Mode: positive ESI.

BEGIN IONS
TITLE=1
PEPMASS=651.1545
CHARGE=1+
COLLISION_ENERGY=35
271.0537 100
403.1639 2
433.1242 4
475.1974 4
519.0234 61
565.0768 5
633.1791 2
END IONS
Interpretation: Ion formula C29H31O17+; adduct and structure open. This scan alone may not settle the call. Estimated probability 0.98. Retention 64.2 min.

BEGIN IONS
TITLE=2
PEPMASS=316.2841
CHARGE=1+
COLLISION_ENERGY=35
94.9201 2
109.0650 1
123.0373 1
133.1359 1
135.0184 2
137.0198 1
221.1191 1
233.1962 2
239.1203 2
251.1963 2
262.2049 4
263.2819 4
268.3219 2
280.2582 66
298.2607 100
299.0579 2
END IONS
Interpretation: Tentative composition C18H38NO3+. Some main peaks are unassigned, so the spectrum may be mixed. Retention 64.3 min.

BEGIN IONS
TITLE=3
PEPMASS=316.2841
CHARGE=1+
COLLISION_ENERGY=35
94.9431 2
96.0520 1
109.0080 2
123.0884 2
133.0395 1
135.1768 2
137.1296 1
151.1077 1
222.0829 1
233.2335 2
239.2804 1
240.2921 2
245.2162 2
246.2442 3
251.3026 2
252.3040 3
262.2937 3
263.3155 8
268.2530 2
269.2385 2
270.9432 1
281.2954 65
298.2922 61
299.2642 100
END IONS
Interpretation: Tentative composition C18H38NO3+. Some main peaks are unassigned, so the spectrum may be mixed. Retention 64.3 min.

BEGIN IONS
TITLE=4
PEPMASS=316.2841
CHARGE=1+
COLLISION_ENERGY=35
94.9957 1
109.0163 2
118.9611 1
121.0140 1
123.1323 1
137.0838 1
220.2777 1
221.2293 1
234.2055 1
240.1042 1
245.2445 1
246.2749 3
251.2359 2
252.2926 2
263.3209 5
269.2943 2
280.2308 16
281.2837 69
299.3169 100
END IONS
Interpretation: Tentative composition C18H38NO3+. Some main peaks are unassigned, so the spectrum may be mixed. Retention 64.3 min.

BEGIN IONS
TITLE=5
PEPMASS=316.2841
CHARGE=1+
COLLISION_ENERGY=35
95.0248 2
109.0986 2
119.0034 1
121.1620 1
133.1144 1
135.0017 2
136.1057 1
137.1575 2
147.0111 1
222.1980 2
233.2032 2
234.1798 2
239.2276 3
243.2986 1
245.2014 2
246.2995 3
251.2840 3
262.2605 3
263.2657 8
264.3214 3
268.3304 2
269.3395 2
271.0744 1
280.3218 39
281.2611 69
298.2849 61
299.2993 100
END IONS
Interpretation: Tentative composition C18H38NO3+. Some main peaks are unassigned, so the spectrum may be mixed. Retention 64.3 min.

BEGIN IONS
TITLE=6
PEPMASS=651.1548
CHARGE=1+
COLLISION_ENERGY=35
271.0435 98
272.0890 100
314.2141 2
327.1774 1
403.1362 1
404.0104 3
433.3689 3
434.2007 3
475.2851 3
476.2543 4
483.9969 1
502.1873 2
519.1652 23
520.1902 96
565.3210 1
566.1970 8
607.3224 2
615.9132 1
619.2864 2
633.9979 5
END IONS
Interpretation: Ion formula C29H31O17+; adduct and structure open. This scan alone may not settle the call. Retention 64.4 min.

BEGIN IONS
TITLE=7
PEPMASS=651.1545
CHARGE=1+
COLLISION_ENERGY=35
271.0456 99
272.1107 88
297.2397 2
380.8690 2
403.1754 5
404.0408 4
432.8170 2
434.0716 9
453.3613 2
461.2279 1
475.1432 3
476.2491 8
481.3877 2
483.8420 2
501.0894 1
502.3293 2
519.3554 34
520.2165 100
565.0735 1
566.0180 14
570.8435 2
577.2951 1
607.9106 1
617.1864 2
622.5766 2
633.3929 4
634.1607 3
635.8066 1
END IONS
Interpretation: Ion formula C29H31O17+; adduct and structure open. This scan alone may not settle the call. Estimated probability 0.98. Retention 64.5 min.
Fragment ions: 271.0456 C11H11O8+; 403.1754 C22H27O7+

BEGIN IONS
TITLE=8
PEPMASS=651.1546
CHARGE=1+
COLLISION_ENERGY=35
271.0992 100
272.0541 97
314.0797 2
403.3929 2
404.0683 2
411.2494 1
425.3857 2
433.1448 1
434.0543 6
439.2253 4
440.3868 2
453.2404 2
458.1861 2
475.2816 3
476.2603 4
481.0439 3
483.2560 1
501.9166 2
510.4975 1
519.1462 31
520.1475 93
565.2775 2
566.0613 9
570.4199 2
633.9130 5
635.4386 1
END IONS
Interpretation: Ion formula C29H31O17+; adduct and structure open. This scan alone may not settle the call. Retention 64.5 min.

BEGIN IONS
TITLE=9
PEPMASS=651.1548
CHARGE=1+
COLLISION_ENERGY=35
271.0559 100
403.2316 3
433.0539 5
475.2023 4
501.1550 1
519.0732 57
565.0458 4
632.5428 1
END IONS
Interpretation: Ion formula C29H31O17+; adduct and structure open. This scan alone may not settle the call. Retention 64.6 min.

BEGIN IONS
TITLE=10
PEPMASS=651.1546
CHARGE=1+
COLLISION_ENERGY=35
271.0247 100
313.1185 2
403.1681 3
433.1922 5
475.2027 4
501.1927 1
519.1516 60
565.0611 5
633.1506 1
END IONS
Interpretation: Ion formula C29H31O17+; adduct and structure open. This scan alone may not settle the call. Estimated probability 0.98. Retention 64.7 min.
Fragment ions: 519.1516 C25H27O12+

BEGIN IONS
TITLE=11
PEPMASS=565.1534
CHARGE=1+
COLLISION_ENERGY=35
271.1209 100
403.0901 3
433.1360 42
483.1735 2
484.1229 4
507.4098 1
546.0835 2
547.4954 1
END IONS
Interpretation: Ranked ion formulas (unconfirmed): C20H30N4O13P+ 0.21. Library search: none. Retention 64.8 min.

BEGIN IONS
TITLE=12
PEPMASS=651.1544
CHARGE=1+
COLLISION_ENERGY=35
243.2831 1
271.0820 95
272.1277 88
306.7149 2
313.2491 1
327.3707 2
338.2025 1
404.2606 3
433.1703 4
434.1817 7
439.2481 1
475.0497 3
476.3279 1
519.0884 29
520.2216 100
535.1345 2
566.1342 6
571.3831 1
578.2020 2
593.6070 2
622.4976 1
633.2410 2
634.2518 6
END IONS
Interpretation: Ion formula C29H31O17+; adduct and structure open. This scan alone may not settle the call. Retention 64.9 min.

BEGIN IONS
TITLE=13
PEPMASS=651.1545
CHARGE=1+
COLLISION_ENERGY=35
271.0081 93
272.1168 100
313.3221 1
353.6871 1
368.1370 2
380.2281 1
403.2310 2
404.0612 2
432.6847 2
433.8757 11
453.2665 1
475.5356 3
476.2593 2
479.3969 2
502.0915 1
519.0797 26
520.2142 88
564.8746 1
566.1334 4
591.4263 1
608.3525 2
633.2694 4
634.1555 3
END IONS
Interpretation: Ion formula C29H31O17+; adduct and structure open. This scan alone may not settle the call. Some main peaks are unassigned, so the spectrum may be mixed. Retention 64.9 min.

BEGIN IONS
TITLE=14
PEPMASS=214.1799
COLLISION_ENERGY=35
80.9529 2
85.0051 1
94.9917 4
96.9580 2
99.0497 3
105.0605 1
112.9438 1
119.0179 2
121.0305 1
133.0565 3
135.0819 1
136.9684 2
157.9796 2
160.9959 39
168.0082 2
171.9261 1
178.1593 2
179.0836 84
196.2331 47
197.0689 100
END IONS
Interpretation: Ion formula C12H24NO2+; adduct and structure open. This scan alone may not settle the call. Some main peaks are unassigned, so the spectrum may be mixed. Retention 64.9 min.

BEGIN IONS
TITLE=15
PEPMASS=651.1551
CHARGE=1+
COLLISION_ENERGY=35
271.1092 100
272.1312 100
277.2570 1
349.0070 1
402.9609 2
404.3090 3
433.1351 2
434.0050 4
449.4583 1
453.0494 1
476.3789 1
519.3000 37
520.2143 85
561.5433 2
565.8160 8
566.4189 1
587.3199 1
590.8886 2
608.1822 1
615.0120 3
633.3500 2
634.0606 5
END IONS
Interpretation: Ion formula C29H31O17+; adduct and structure open. This scan alone may not settle the call. Some main peaks are unassigned, so the spectrum may be mixed. Retention 64.9 min.

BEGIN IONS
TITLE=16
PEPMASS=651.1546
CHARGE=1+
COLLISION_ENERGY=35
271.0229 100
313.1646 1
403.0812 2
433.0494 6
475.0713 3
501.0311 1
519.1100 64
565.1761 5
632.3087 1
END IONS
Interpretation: Ion C29H31O17+, likely [M+H]+ of C29H30O17; structure open. This scan alone may not settle the call. Estimated probability 0.77. Retention 65.1 min.

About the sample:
Listed for the study as a whole: Petroselinum crispum, blank sample
Acquired on: LTQ-FT (Thermo Fisher Scientific)
This injection: tissue: shoot; treatment: greenhouse grown, 34S labeled; organism: Petroselinum crispum; cultivar: Paramount
Project: LC-MS analysis of parsley
